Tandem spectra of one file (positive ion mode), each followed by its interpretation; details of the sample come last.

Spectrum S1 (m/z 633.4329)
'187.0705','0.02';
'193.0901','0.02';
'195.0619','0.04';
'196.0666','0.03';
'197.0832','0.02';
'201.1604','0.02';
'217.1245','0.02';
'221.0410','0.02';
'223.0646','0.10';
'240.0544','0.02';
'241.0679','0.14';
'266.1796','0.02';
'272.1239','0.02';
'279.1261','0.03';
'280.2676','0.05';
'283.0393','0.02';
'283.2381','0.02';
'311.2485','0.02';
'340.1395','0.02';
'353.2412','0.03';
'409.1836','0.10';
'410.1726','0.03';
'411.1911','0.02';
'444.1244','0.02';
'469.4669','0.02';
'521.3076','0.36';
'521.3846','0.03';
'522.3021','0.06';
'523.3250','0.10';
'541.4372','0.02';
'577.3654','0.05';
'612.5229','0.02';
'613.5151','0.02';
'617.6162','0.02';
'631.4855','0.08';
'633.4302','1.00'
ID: Tentative composition C35H62NaO8+. Estimated probability 0.77. Elutes at 612 s.
Fragment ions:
- 195.0619: C8H12NaO4+
- 221.0410: C9H10NaO5+
- 241.0679: C9H14NaO6+
- 409.1836: C19H30NaO8+
- 521.3076: C27H46NaO8+
- 521.3846: C31H53O6+
- 633.4302: C35H62NaO8+ precursor
Chance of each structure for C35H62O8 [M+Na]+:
- CC(C)CCCCC1(CCCCCCC=CC2COC(C)(C)OC2(CC(=O)OC(C)(C)C)C(=O)OC(C)(C)C)OCCO1 (10%)
- CCCCCCCC1(CCCCCCC=CC2COC(C)(C)OC2(CC(=O)OC(C)(C)C)C(=O)OC(C)(C)C)OCCO1 (6%)
- CCCCCC1(CCCCCCCCC=CC2COC(C)(C)OC2(CC(=O)OC(C)(C)C)C(=O)OC(C)(C)C)OCCO1 (4%)
- none of these (80%)

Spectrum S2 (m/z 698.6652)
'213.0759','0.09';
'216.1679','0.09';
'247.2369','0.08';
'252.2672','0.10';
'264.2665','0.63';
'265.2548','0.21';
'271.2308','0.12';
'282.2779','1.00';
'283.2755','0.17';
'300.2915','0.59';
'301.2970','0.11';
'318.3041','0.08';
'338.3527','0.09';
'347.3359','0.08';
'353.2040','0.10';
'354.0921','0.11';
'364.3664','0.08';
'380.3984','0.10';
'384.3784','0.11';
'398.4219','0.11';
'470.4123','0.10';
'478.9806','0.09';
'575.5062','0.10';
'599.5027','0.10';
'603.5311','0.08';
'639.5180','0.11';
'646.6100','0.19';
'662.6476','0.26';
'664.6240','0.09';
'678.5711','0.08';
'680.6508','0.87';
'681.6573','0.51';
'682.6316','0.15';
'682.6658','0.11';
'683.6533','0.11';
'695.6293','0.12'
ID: Ion C43H88NO5+, likely [M+H]+ of C43H87NO5; structure open. Elutes at 616 s.

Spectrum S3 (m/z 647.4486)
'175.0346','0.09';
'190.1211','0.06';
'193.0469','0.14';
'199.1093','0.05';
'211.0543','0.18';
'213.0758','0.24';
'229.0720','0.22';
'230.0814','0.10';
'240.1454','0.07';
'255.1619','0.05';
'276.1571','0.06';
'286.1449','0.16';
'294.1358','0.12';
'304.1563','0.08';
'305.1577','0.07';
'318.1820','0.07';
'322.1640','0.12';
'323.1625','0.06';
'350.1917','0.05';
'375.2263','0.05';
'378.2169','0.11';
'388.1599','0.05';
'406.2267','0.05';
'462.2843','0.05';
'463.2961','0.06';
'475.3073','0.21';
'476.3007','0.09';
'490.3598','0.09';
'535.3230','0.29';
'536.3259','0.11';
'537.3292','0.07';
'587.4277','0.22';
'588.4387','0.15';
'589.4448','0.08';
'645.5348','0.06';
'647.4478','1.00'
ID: Tentative composition C36H64NaO8+. This scan alone may not settle the call. Elutes at 617 s.

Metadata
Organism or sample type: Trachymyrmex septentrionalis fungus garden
Acquired on: maXis
Study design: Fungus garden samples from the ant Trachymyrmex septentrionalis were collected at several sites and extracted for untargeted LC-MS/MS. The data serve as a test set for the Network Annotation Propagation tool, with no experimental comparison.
Method: C18 reversed phase, ESI, maXis Q-TOF
Material: fungus garden
Extract: dichloromethane/methanol
Dataset: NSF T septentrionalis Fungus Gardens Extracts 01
